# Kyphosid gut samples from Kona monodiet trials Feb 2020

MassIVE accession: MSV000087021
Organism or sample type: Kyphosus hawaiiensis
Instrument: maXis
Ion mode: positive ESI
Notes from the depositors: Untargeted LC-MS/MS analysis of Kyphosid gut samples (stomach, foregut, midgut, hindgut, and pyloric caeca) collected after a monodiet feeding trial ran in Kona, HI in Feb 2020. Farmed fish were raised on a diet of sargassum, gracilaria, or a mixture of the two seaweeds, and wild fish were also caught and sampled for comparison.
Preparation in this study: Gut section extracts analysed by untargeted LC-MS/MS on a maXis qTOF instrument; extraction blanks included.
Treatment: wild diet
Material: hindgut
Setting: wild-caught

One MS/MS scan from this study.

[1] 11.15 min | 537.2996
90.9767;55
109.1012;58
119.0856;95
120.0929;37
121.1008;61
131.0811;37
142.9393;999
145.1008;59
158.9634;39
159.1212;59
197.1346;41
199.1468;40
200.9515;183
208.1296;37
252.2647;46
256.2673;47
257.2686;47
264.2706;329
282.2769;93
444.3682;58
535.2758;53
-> By mass alone: 119.0856 C9H11+, 109.1012 C8H13+.
